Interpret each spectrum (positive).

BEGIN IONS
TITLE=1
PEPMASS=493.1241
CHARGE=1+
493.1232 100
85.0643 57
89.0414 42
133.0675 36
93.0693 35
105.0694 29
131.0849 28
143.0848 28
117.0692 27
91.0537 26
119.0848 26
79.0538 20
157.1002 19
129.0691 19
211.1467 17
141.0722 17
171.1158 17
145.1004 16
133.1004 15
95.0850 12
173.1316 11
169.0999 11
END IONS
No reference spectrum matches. Tentative formulas, best first: C22H25N2O9S+, score 0.15. Small ions: 173.1316 C13H17+, 171.1158 C13H15+, 169.0999 C13H13+, 157.1002 C12H13+, 145.1004 C11H13+, 143.0848 C11H11+, 133.1004 C10H13+, 131.0849 C10H11+, 129.0691 C10H9+, 119.0848 C9H11+, 117.0692 C9H9+, 105.0694 C8H9+, 95.0850 C7H11+, 93.0693 C7H9+, 91.0537 C7H7+, 85.0643 C5H9O+, 79.0538 C6H7+. Commonly read as 91.0537 (benzyl or tropylium), though other structures fit. Retention 8.2 min.

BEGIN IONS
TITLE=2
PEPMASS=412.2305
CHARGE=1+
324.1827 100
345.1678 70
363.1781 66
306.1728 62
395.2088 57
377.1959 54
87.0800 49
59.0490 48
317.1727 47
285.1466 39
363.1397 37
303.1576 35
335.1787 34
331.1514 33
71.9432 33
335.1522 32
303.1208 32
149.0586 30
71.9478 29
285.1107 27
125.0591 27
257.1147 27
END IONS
Ion C21H34NO7+, likely [M+NH4]+ of C21H30O7; structure open. Retention 8.2 min.
Peak formulas, by exact mass: m/z 59.0490 C3H7O+ | m/z 87.0800 C5H11O+ | m/z 125.0591 C7H9O2+ | m/z 149.0586 C9H9O2+ | m/z 285.1466 C18H21O3+ | m/z 303.1576 C18H23O4+ | m/z 317.1727 C19H25O4+ | m/z 331.1514 C19H23O5+ | m/z 345.1678 C20H25O5+ | m/z 363.1781 C20H27O6+

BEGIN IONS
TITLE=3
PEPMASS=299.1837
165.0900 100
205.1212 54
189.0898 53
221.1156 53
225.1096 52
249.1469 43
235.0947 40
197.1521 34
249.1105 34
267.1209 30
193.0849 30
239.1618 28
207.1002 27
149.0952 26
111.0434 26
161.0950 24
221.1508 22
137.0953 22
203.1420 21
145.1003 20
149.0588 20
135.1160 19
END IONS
Ion C16H27O5+, likely [M+H]+ of C16H26O5; structure open. Retention 7.9 min.
Peak formulas, by exact mass: m/z 111.0434 C6H7O2+ | m/z 135.1160 C10H15+ | m/z 137.0953 C9H13O+ | m/z 145.1003 C11H13+ | m/z 149.0588 C9H9O2+ | m/z 149.0952 C10H13O+ | m/z 161.0950 C11H13O+ | m/z 165.0900 C10H13O2+ | m/z 197.1521 C12H21O2+ | m/z 203.1420 C14H19O+ | m/z 205.1212 C13H17O2+ | m/z 221.1156 C13H17O3+ | m/z 239.1618 C14H23O3+ | m/z 249.1469 C15H21O3+

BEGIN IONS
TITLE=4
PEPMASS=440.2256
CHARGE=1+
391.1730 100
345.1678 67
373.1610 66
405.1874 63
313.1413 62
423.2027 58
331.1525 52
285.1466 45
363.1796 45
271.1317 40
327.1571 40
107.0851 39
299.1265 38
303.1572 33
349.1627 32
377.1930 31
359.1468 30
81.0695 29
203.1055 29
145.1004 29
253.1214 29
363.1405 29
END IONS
Ion C22H34NO8+, likely [M+NH4]+ of C22H30O8; structure open. This scan alone may not settle the call. Retention 8.1 min.
Peak formulas, by exact mass: m/z 81.0695 C6H9+ | m/z 107.0851 C8H11+ | m/z 145.1004 C11H13+ | m/z 203.1055 C13H15O2+ | m/z 303.1572 C18H23O4+ | m/z 313.1413 C19H21O4+ | m/z 327.1571 C20H23O4+ | m/z 331.1525 C19H23O5+ | m/z 345.1678 C20H25O5+ | m/z 349.1627 C19H25O6+ | m/z 359.1468 C20H23O6+ | m/z 377.1930 C21H29O6+ | m/z 391.1730 C21H27O7+ | m/z 405.1874 C22H29O7+

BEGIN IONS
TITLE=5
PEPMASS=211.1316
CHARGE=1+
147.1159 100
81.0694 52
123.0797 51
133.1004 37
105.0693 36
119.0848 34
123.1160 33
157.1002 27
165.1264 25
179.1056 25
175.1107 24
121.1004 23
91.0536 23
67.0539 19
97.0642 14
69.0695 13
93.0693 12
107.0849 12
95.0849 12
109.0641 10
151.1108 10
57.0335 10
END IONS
Tentatively the lipid FA 12:2;O2 (C12H20O4, [M+H-H2O]+). Retention 8.1 min.
Peak formulas, by exact mass: m/z 57.0335 C3H5O+ | m/z 67.0539 C5H7+ | m/z 69.0695 C5H9+ | m/z 81.0694 C6H9+ | m/z 91.0536 C7H7+ | m/z 93.0693 C7H9+ | m/z 95.0849 C7H11+ | m/z 97.0642 C6H9O+ | m/z 105.0693 C8H9+ | m/z 107.0849 C8H11+ | m/z 109.0641 C7H9O+ | m/z 119.0848 C9H11+ | m/z 121.1004 C9H13+ | m/z 123.0797 C8H11O+ | m/z 123.1160 C9H15+ | m/z 133.1004 C10H13+ | m/z 147.1159 C11H15+ | m/z 151.1108 C10H15O+ | m/z 157.1002 C12H13+ | m/z 165.1264 C11H17O+ | m/z 175.1107 C12H15O+ | m/z 179.1056 C11H15O2+

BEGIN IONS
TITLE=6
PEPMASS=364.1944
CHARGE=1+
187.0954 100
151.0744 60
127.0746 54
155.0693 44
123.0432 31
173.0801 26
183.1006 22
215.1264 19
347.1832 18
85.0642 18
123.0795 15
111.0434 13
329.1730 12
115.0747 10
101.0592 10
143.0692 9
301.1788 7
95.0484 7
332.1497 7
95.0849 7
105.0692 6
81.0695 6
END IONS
Ion C16H30NO8+, likely [M+NH4]+ of C16H26O8; structure open. Retention 7.7 min.
Peak formulas, by exact mass: m/z 81.0695 C6H9+ | m/z 85.0642 C5H9O+ | m/z 95.0484 C6H7O+ | m/z 95.0849 C7H11+ | m/z 101.0592 C5H9O2+ | m/z 105.0692 C8H9+ | m/z 111.0434 C6H7O2+ | m/z 115.0747 C6H11O2+ | m/z 123.0432 C7H7O2+ | m/z 123.0795 C8H11O+ | m/z 127.0746 C7H11O2+ | m/z 143.0692 C7H11O3+ | m/z 151.0744 C9H11O2+ | m/z 155.0693 C8H11O3+ | m/z 173.0801 C8H13O4+ | m/z 183.1006 C10H15O3+ | m/z 187.0954 C9H15O4+ | m/z 215.1264 C11H19O4+

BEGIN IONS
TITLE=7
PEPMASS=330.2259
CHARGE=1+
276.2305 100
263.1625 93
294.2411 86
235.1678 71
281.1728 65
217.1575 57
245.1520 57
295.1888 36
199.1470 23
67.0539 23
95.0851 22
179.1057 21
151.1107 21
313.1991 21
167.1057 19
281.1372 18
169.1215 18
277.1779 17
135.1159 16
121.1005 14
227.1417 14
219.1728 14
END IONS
Ion C17H32NO5+, likely [M+NH4]+ of C17H28O5; structure open. Retention 7.9 min.
Peak formulas, by exact mass: m/z 67.0539 C5H7+ | m/z 95.0851 C7H11+ | m/z 121.1005 C9H13+ | m/z 135.1159 C10H15+ | m/z 151.1107 C10H15O+ | m/z 167.1057 C10H15O2+ | m/z 169.1215 C10H17O2+ | m/z 179.1057 C11H15O2+ | m/z 199.1470 C15H19+ | m/z 217.1575 C15H21O+ | m/z 219.1728 C15H23O+ | m/z 227.1417 C16H19O+ | m/z 235.1678 C15H23O2+ | m/z 245.1520 C16H21O2+ | m/z 263.1625 C16H23O3+ | m/z 277.1779 C17H25O3+ | m/z 281.1728 C16H25O4+ | m/z 295.1888 C17H27O4+ | m/z 313.1991 C17H29O5+

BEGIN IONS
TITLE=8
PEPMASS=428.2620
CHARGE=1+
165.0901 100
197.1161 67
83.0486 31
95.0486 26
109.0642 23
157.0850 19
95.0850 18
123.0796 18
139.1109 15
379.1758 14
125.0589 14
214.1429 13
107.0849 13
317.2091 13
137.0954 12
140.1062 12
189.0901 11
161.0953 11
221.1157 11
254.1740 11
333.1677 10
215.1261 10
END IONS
Ion C22H38NO7+, likely [M+H]+ of C22H37NO7; structure open. Retention 8.0 min.
Peak formulas, by exact mass: m/z 83.0486 C5H7O+ | m/z 95.0486 C6H7O+ | m/z 95.0850 C7H11+ | m/z 107.0849 C8H11+ | m/z 109.0642 C7H9O+ | m/z 123.0796 C8H11O+ | m/z 125.0589 C7H9O2+ | m/z 137.0954 C9H13O+ | m/z 139.1109 C9H15O+ | m/z 140.1062 C8H14NO+ | m/z 157.0850 C8H13O3+ | m/z 161.0953 C11H13O+ | m/z 165.0901 C10H13O2+ | m/z 189.0901 C12H13O2+ | m/z 197.1161 C11H17O3+ | m/z 214.1429 C11H20NO3+ | m/z 215.1261 C11H19O4+ | m/z 221.1157 C13H17O3+ | m/z 254.1740 C14H24NO3+ | m/z 317.2091 C20H29O3+ | m/z 333.1677 C19H25O5+

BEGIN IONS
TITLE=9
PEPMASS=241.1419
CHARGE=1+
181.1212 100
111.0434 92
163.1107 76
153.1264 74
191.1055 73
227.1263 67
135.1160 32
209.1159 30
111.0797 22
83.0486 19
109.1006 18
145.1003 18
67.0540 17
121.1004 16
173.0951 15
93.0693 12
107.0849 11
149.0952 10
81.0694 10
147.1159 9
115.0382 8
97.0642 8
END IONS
Ion C13H21O4+, likely [M+H]+ of C13H20O4; structure open. Retention 8.3 min.
Candidates for C13H20O4 [M+H]+, with the chance of each: methyl 7-(3-hydroxy-5-oxocyclopenten-1-yl)heptanoate, COC(=O)CCCCCCC1=CC(O)CC1=O (9%) | methyl 7-(2,5-dioxocyclopentyl)heptanoate, COC(=O)CCCCCCC1C(=O)CCC1=O (9%) | methyl 7-(2-methyl-5-oxo-2H-furan-4-yl)heptanoate, COC(=O)CCCCCCC1=CC(C)OC1=O (4%) | methyl 7-(4-hydroxy-5-oxocyclopenten-1-yl)heptanoate, COC(=O)CCCCCCC1=CCC(O)C1=O (4%) | none of these (74%)
Peak formulas, by exact mass: m/z 67.0540 C5H7+ | m/z 81.0694 C6H9+ | m/z 83.0486 C5H7O+ | m/z 93.0693 C7H9+ | m/z 97.0642 C6H9O+ | m/z 107.0849 C8H11+ | m/z 109.1006 C8H13+ | m/z 111.0434 C6H7O2+ | m/z 111.0797 C7H11O+ | m/z 115.0382 C5H7O3+ | m/z 121.1004 C9H13+ | m/z 135.1160 C10H15+ | m/z 145.1003 C11H13+ | m/z 147.1159 C11H15+ | m/z 149.0952 C10H13O+ | m/z 153.1264 C10H17O+ | m/z 163.1107 C11H15O+ | m/z 173.0951 C12H13O+ | m/z 181.1212 C11H17O2+ | m/z 191.1055 C12H15O2+ | m/z 209.1159 C12H17O3+ | m/z 227.1263 C12H19O4+

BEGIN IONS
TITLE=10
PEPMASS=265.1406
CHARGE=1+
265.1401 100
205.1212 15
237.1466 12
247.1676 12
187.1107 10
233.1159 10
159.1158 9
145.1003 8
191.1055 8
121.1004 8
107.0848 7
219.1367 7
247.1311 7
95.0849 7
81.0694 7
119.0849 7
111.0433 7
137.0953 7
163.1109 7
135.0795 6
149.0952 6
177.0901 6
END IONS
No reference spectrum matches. Formula: undetermined. Mass differences fit H2O to 247.1311, CO to 237.1466. Small ions: 163.1109 C11H15O+, 159.1158 C12H15+, 149.0952 C10H13O+, 145.1003 C11H13+, 137.0953 C9H13O+, 135.0795 C9H11O+, 121.1004 C9H13+, 111.0433 C6H7O2+, 107.0848 C8H11+, 95.0849 C7H11+, 81.0694 C6H9+. Retention 8.2 min.

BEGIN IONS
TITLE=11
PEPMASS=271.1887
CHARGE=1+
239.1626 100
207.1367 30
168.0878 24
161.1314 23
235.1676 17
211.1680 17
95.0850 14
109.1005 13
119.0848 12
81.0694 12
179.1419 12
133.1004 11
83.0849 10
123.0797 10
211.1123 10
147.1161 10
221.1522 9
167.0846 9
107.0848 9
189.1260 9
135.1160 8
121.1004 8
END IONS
Ion C15H27O4+, likely [M+H]+ of C15H26O4; structure open. Retention 8.2 min.
Peak formulas, by exact mass: m/z 81.0694 C6H9+ | m/z 83.0849 C6H11+ | m/z 95.0850 C7H11+ | m/z 107.0848 C8H11+ | m/z 109.1005 C8H13+ | m/z 119.0848 C9H11+ | m/z 121.1004 C9H13+ | m/z 123.0797 C8H11O+ | m/z 133.1004 C10H13+ | m/z 135.1160 C10H15+ | m/z 147.1161 C11H15+ | m/z 161.1314 C12H17+ | m/z 179.1419 C12H19O+ | m/z 189.1260 C13H17O+ | m/z 207.1367 C13H19O2+ | m/z 211.1680 C13H23O2+ | m/z 221.1522 C14H21O2+ | m/z 235.1676 C15H23O2+ | m/z 239.1626 C14H23O3+

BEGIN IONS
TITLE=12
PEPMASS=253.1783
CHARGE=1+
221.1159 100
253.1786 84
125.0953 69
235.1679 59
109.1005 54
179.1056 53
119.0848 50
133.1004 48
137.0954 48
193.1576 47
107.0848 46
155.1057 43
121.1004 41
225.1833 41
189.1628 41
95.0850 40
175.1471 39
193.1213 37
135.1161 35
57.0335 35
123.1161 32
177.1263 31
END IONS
Ion C15H25O3+, likely [M+H]+ of C15H24O3; structure open. Retention 8.0 min.
Peak formulas, by exact mass: m/z 57.0335 C3H5O+ | m/z 95.0850 C7H11+ | m/z 107.0848 C8H11+ | m/z 109.1005 C8H13+ | m/z 119.0848 C9H11+ | m/z 121.1004 C9H13+ | m/z 123.1161 C9H15+ | m/z 125.0953 C8H13O+ | m/z 133.1004 C10H13+ | m/z 135.1161 C10H15+ | m/z 137.0954 C9H13O+ | m/z 155.1057 C9H15O2+ | m/z 175.1471 C13H19+ | m/z 177.1263 C12H17O+ | m/z 179.1056 C11H15O2+ | m/z 189.1628 C14H21+ | m/z 193.1213 C12H17O2+ | m/z 193.1576 C13H21O+ | m/z 225.1833 C14H25O2+ | m/z 235.1679 C15H23O2+ | m/z 253.1786 C15H25O3+ precursor

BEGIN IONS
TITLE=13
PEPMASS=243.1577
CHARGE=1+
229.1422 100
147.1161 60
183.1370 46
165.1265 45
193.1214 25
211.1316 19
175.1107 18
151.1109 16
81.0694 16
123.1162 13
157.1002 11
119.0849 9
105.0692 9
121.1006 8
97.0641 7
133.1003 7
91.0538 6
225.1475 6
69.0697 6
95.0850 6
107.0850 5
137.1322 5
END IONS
Tentatively the lipid FA 12:2;O2 methyl ester (C13H22O4, [M+H]+). Retention 8.2 min.
Peak formulas, by exact mass: m/z 69.0697 C5H9+ | m/z 81.0694 C6H9+ | m/z 91.0538 C7H7+ | m/z 95.0850 C7H11+ | m/z 97.0641 C6H9O+ | m/z 105.0692 C8H9+ | m/z 107.0850 C8H11+ | m/z 119.0849 C9H11+ | m/z 121.1006 C9H13+ | m/z 123.1162 C9H15+ | m/z 133.1003 C10H13+ | m/z 137.1322 C10H17+ | m/z 147.1161 C11H15+ | m/z 151.1109 C10H15O+ | m/z 157.1002 C12H13+ | m/z 165.1265 C11H17O+ | m/z 175.1107 C12H15O+ | m/z 183.1370 C11H19O2+ | m/z 193.1214 C12H17O2+ | m/z 211.1316 C12H19O3+ | m/z 225.1475 C13H21O3+ | m/z 229.1422 C12H21O4+

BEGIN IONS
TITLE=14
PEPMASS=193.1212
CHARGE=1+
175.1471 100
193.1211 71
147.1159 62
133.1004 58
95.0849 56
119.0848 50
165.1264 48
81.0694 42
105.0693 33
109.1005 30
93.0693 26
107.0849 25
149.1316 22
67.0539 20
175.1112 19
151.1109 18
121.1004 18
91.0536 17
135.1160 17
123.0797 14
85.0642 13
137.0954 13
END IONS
The ion is C12H17O2+. Retention 7.7 min.
Peak formulas, by exact mass: m/z 67.0539 C5H7+ | m/z 81.0694 C6H9+ | m/z 85.0642 C5H9O+ | m/z 91.0536 C7H7+ | m/z 93.0693 C7H9+ | m/z 95.0849 C7H11+ | m/z 105.0693 C8H9+ | m/z 107.0849 C8H11+ | m/z 109.1005 C8H13+ | m/z 119.0848 C9H11+ | m/z 121.1004 C9H13+ | m/z 123.0797 C8H11O+ | m/z 133.1004 C10H13+ | m/z 135.1160 C10H15+ | m/z 137.0954 C9H13O+ | m/z 147.1159 C11H15+ | m/z 149.1316 C11H17+ | m/z 151.1109 C10H15O+ | m/z 165.1264 C11H17O+ | m/z 175.1112 C12H15O+ | m/z 193.1211 C12H17O2+ precursor

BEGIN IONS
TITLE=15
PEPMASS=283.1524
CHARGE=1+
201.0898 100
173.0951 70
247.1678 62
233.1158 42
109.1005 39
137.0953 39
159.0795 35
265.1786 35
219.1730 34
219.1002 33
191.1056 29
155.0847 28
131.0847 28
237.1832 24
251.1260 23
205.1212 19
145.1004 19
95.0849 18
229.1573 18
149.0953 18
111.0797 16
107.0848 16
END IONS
Ion C15H23O5+, likely [M+H]+ of C15H22O5; structure open. Retention 7.9 min.
Peak formulas, by exact mass: m/z 95.0849 C7H11+ | m/z 107.0848 C8H11+ | m/z 109.1005 C8H13+ | m/z 111.0797 C7H11O+ | m/z 131.0847 C10H11+ | m/z 137.0953 C9H13O+ | m/z 145.1004 C11H13+ | m/z 149.0953 C10H13O+ | m/z 155.0847 C12H11+ | m/z 173.0951 C12H13O+ | m/z 191.1056 C12H15O2+ | m/z 201.0898 C13H13O2+ | m/z 205.1212 C13H17O2+ | m/z 219.1002 C13H15O3+ | m/z 233.1158 C14H17O3+ | m/z 251.1260 C14H19O4+

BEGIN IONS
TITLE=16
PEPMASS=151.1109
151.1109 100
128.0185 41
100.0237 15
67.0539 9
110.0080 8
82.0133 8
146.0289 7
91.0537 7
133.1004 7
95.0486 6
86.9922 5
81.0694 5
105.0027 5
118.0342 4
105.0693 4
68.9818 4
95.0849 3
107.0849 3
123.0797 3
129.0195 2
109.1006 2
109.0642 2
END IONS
The ion is C10H15O+. Retention 8.4 min.

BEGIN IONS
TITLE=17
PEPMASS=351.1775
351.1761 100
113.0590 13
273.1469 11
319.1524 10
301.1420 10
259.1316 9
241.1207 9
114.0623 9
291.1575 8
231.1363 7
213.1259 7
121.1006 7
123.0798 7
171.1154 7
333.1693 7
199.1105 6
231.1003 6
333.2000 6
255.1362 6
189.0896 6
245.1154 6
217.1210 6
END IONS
Ion C19H27O6+, likely [M+H]+ of C19H26O6; structure open. Retention 7.9 min.
Peak formulas, by exact mass: m/z 113.0590 C6H9O2+ | m/z 121.1006 C9H13+ | m/z 123.0798 C8H11O+ | m/z 171.1154 C13H15+ | m/z 189.0896 C12H13O2+ | m/z 199.1105 C14H15O+ | m/z 213.1259 C15H17O+ | m/z 217.1210 C14H17O2+ | m/z 231.1003 C14H15O3+ | m/z 231.1363 C15H19O2+ | m/z 241.1207 C16H17O2+ | m/z 245.1154 C15H17O3+ | m/z 255.1362 C17H19O2+ | m/z 259.1316 C16H19O3+ | m/z 273.1469 C17H21O3+ | m/z 291.1575 C17H23O4+ | m/z 301.1420 C18H21O4+ | m/z 319.1524 C18H23O5+ | m/z 351.1761 C19H27O6+ precursor

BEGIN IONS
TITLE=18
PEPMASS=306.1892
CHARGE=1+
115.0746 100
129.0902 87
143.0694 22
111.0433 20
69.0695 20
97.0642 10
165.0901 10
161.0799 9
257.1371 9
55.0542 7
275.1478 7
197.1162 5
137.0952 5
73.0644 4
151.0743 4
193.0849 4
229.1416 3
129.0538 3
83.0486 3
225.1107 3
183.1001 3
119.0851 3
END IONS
Tentatively 6-O-(6-methoxy-6-oxohexyl) 1-O-methyl hexanedioate, COC(=O)CCCCCOC(=O)CCCCC(=O)OC or a related isomer (C14H24O6, [M+NH4]+). Retention 8.2 min.
Candidates for C14H24O6 [M+NH4]+, with the chance of each: 6-O-(6-methoxy-6-oxohexyl) 1-O-methyl hexanedioate, COC(=O)CCCCCOC(=O)CCCCC(=O)OC (27%) | none of these (73%)
Peak formulas, by exact mass: m/z 55.0542 C4H7+ | m/z 69.0695 C5H9+ | m/z 73.0644 C4H9O+ | m/z 97.0642 C6H9O+ | m/z 111.0433 C6H7O2+ | m/z 115.0746 C6H11O2+ | m/z 129.0902 C7H13O2+ | m/z 137.0952 C9H13O+ | m/z 143.0694 C7H11O3+ | m/z 151.0743 C9H11O2+ | m/z 161.0799 C7H13O4+ | m/z 165.0901 C10H13O2+ | m/z 193.0849 C11H13O3+ | m/z 197.1162 C11H17O3+ | m/z 257.1371 C13H21O5+ | m/z 275.1478 C13H23O6+

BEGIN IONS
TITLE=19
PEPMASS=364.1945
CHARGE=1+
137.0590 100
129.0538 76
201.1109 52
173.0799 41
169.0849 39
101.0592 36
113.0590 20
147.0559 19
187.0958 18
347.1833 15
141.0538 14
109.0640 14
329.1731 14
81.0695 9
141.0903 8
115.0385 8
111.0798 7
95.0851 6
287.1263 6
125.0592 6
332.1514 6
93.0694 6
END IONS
Ion C16H30NO8+, likely [M+NH4]+ of C16H26O8; structure open. Retention 7.8 min.
Peak formulas, by exact mass: m/z 81.0695 C6H9+ | m/z 93.0694 C7H9+ | m/z 95.0851 C7H11+ | m/z 101.0592 C5H9O2+ | m/z 109.0640 C7H9O+ | m/z 111.0798 C7H11O+ | m/z 113.0590 C6H9O2+ | m/z 115.0385 C5H7O3+ | m/z 125.0592 C7H9O2+ | m/z 129.0538 C6H9O3+ | m/z 137.0590 C8H9O2+ | m/z 141.0538 C7H9O3+ | m/z 141.0903 C8H13O2+ | m/z 169.0849 C9H13O3+ | m/z 173.0799 C8H13O4+ | m/z 187.0958 C9H15O4+ | m/z 201.1109 C10H17O4+

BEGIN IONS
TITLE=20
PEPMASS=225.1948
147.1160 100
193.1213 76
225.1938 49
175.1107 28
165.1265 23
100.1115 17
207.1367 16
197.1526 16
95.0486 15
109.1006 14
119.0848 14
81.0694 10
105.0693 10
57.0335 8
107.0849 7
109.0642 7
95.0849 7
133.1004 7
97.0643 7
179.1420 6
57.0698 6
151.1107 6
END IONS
Tentatively Dicyclohexylurea, O=C(NC1CCCCC1)NC1CCCCC1 or a related isomer (C13H24N2O, [M+H]+). This scan alone may not settle the call. Retention 7.8 min.
Candidates for C13H24N2O [M+H]+, with the chance of each: Dicyclohexylurea, O=C(NC1CCCCC1)NC1CCCCC1 (45%) | none of these (55%)
Peak formulas, by exact mass: m/z 57.0335 C3H5O+ | m/z 57.0698 C4H9+ | m/z 81.0694 C6H9+ | m/z 95.0486 C6H7O+ | m/z 95.0849 C7H11+ | m/z 97.0643 C6H9O+ | m/z 100.1115 C6H14N+ | m/z 105.0693 C8H9+ | m/z 107.0849 C8H11+ | m/z 109.0642 C7H9O+ | m/z 109.1006 C8H13+ | m/z 119.0848 C9H11+ | m/z 133.1004 C10H13+ | m/z 147.1160 C11H15+ | m/z 151.1107 C10H15O+ | m/z 165.1265 C11H17O+ | m/z 179.1420 C12H19O+ | m/z 225.1938 C13H25N2O+ precursor

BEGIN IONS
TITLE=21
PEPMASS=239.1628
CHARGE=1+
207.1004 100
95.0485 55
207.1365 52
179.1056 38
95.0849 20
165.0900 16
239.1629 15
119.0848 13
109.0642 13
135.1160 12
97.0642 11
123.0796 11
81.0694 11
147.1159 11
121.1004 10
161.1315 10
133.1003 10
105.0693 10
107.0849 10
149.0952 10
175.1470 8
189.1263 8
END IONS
Ion C14H23O3+, likely [M+H]+ of C14H22O3; structure open. Retention 7.8 min.
Peak formulas, by exact mass: m/z 81.0694 C6H9+ | m/z 95.0485 C6H7O+ | m/z 95.0849 C7H11+ | m/z 97.0642 C6H9O+ | m/z 105.0693 C8H9+ | m/z 107.0849 C8H11+ | m/z 109.0642 C7H9O+ | m/z 119.0848 C9H11+ | m/z 121.1004 C9H13+ | m/z 123.0796 C8H11O+ | m/z 133.1003 C10H13+ | m/z 135.1160 C10H15+ | m/z 147.1159 C11H15+ | m/z 149.0952 C10H13O+ | m/z 161.1315 C12H17+ | m/z 165.0900 C10H13O2+ | m/z 175.1470 C13H19+ | m/z 179.1056 C11H15O2+ | m/z 189.1263 C13H17O+ | m/z 207.1365 C13H19O2+ | m/z 239.1629 C14H23O3+ precursor

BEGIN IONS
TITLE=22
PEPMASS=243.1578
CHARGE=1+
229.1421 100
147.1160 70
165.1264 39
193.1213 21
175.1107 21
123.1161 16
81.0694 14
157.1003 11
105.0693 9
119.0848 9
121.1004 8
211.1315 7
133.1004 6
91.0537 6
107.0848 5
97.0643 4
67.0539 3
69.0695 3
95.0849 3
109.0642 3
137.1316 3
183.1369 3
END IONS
Tentatively the lipid FA 12:2;O2 methyl ester (C13H22O4, [M+H]+). Retention 8.1 min.
Peak formulas, by exact mass: m/z 81.0694 C6H9+ | m/z 91.0537 C7H7+ | m/z 97.0643 C6H9O+ | m/z 105.0693 C8H9+ | m/z 107.0848 C8H11+ | m/z 119.0848 C9H11+ | m/z 121.1004 C9H13+ | m/z 123.1161 C9H15+ | m/z 133.1004 C10H13+ | m/z 147.1160 C11H15+ | m/z 157.1003 C12H13+ | m/z 165.1264 C11H17O+ | m/z 175.1107 C12H15O+ | m/z 193.1213 C12H17O2+ | m/z 211.1315 C12H19O3+ | m/z 229.1421 C12H21O4+

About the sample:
Source given for the study: environmental samples
Run details: method: laboratory 30; material: marine dissolved organic matter, PPL extract; extract: PPL solid-phase extraction
Data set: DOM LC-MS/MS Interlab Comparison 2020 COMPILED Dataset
